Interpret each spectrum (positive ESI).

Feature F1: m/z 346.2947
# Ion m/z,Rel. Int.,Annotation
254.0829,3,
240.0797,5,
189.0641,10,
188.0617,10,
158.0899,7,
141.0569,4,
133.1030,4,
128.0686,5,C6H10NO2+
121.0239,5,
119.0831,3,
101.0401,6,
91.0611,4,
88.0754,6,C4H10NO+
87.0441,100,C4H7O2+
67.0539,12,C5H7+
60.0441,11,C2H6NO+
58.0614,5,
57.0691,29,C4H9+
55.0545,5,C4H7+
53.0371,3,
51.0218,7,C4H3+
Interpretation: Best ion formula, uncertain: C19H40NO4+. Observed at 2.2 min.

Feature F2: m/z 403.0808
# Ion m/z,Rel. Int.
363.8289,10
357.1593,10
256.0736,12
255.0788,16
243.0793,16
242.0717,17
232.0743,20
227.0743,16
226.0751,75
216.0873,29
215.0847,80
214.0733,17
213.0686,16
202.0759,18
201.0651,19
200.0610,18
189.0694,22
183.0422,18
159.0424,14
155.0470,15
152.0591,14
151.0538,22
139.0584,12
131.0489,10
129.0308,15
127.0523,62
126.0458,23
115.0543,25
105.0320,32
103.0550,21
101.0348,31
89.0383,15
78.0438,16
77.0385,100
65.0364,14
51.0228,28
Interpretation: By mass alone: 115.0543 C9H7+, 77.0385 C6H5+. Formula candidates: C15H19N2O9S+ (100% of fragment height). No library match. Observed at 1.6 min.

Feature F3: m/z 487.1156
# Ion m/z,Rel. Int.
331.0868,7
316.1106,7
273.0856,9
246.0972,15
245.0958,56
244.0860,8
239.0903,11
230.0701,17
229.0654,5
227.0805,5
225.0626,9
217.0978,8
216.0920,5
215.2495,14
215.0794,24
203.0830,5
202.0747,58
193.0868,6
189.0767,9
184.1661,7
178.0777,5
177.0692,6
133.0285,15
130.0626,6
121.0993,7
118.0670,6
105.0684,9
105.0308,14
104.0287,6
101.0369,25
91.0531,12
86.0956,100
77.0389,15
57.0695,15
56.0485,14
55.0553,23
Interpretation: By mass alone: 86.0956 C5H12N+, 77.0389 C6H5+, 57.0695 C4H9+, 56.0485 C3H6N+, 55.0553 C4H7+. Possible markers: 86.0956 (leucine or isoleucine immonium). Formula candidates: C19H23N2O13+ (92% of fragment height). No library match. Observed at 2.3 min.

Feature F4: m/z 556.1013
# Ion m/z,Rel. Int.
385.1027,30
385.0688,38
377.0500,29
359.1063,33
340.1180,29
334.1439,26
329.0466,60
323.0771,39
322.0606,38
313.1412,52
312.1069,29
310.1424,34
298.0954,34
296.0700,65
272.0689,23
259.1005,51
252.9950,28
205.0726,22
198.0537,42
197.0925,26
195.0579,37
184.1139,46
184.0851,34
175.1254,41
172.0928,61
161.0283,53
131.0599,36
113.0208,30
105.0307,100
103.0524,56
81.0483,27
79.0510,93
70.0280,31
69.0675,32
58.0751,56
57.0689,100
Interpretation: By mass alone: 70.0280 C3H4NO+, 57.0689 C4H9+. No confident formula. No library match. Observed at 1.8 min.

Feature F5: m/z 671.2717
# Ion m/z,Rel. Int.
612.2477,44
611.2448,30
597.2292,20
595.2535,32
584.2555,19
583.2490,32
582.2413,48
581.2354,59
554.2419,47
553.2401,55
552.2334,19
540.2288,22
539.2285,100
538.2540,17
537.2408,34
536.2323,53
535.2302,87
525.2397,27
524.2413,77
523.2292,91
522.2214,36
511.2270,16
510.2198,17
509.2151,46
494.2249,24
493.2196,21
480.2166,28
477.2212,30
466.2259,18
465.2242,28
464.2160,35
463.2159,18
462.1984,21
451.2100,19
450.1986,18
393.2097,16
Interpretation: Mass differences fit C5H8O4 to 539.2285, C6H10O5 to 509.2151. No confident formula. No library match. Observed at 1.6 min.

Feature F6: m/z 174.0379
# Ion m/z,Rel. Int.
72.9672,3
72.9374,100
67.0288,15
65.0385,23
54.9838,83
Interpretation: Best ion formula, uncertain: C5H5N5NaO+. This ion alone may not settle the call. Some main peaks are unassigned, so the spectrum may be mixed. Observed at 0.4 min.

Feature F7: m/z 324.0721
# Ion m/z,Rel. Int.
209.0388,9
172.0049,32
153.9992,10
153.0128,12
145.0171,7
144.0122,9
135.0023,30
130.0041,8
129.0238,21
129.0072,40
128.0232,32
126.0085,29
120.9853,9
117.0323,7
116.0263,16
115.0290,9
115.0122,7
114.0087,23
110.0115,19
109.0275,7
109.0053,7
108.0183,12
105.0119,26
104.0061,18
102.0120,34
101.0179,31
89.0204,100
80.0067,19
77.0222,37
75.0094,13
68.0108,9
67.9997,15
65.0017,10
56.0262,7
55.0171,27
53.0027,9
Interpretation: By mass alone: 77.0222 C2H5O3+, 55.0171 C3H3O+. No confident formula. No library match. Observed at 0.9 min.

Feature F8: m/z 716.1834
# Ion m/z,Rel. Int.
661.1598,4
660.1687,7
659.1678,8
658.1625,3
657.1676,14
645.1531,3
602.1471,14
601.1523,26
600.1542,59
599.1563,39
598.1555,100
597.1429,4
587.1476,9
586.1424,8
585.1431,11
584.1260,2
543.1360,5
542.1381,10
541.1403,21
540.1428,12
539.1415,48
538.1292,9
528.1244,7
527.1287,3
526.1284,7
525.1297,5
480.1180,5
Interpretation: Formula candidates: C33H34NO17+ (96% of fragment height). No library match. Observed at 1.8 min.

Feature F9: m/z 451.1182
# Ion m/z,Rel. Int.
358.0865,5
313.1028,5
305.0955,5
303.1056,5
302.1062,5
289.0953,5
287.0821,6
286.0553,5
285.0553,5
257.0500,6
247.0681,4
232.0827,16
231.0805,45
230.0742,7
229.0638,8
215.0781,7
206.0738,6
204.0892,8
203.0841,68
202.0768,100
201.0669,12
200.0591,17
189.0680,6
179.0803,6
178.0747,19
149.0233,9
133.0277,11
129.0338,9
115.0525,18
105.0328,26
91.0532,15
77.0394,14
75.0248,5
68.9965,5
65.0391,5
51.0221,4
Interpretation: Formula candidates: C16H23N2O13+ (100% of fragment height). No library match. Observed at 2.2 min.

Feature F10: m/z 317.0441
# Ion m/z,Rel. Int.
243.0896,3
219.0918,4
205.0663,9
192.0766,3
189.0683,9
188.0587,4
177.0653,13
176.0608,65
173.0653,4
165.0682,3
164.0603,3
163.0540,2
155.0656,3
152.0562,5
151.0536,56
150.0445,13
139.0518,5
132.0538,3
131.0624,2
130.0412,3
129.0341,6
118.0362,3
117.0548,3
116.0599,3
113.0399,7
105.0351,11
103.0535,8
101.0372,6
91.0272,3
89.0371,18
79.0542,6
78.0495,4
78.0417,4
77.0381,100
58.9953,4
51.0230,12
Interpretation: By mass alone: 79.0542 C6H7+, 51.0230 C4H3+. Formula candidates: C14H14NaO5S+ (89% of fragment height). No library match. Observed at 1.5 min.

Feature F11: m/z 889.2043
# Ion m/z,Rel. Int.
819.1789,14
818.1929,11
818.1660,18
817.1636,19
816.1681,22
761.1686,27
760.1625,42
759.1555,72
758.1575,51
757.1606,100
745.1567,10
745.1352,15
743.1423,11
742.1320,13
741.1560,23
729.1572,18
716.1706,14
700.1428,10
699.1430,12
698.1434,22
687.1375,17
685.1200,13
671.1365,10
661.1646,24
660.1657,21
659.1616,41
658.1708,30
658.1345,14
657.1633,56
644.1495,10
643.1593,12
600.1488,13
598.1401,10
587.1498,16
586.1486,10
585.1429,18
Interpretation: Mass differences fit C5H7NO3 to 760.1625, C5H8O4 to 757.1606, C6H10O4 to 743.1423. No confident formula. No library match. Observed at 1.7 min.

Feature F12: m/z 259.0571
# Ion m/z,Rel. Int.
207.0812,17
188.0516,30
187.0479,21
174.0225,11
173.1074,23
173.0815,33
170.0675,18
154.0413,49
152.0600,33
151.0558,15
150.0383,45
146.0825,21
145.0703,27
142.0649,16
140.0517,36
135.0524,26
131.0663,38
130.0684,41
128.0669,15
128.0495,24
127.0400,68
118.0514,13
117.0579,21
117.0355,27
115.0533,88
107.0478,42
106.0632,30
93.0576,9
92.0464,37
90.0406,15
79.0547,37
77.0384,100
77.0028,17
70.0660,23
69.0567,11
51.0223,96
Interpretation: By mass alone: 128.0495 C9H6N+, 79.0547 C6H7+, 70.0660 C4H8N+. Possible markers: 70.0660 (proline immonium). No confident formula. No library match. Observed at 1.4 min.

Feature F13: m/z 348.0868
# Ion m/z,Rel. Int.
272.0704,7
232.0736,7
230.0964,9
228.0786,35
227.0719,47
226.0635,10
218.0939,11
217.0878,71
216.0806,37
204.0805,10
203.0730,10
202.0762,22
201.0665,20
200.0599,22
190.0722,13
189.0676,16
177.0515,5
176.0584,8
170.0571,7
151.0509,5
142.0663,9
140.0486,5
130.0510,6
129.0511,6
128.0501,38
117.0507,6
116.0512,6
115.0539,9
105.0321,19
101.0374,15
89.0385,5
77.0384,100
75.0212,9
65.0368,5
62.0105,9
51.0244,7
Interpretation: By mass alone: 89.0385 C7H5+, 77.0384 C6H5+, 51.0244 C4H3+. Formula candidates: C20H14NO5+ (92% of fragment height). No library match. Observed at 1.7 min.

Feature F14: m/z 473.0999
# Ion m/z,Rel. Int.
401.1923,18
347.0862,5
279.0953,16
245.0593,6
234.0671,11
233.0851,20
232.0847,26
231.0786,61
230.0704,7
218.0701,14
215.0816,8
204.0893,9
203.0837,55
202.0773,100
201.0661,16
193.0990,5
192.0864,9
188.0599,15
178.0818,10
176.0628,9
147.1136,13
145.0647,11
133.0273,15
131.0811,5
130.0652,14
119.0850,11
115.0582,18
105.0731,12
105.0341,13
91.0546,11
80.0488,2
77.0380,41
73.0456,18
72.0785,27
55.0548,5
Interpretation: By mass alone: 130.0652 C9H8N+, 91.0546 C7H7+, 55.0548 C4H7+. No confident formula. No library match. Observed at 2.2 min.

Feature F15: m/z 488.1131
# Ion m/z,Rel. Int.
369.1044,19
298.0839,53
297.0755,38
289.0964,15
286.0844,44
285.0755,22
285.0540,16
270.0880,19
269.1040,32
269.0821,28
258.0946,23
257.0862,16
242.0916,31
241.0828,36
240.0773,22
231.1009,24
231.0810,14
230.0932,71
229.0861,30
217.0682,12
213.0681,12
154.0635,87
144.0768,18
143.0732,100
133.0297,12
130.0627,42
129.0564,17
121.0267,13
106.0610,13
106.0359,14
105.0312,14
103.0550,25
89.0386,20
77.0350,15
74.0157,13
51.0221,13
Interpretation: By mass alone: 89.0386 C7H5+. Formula candidates: C18H22N3O13+ (100% of fragment height); C30H18NO6+ (96% of fragment height). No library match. Observed at 1.7 min.

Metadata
Species: Antarctic bacteria
Acquired on: Agilent QTOF
Sample: medium: YES
Project: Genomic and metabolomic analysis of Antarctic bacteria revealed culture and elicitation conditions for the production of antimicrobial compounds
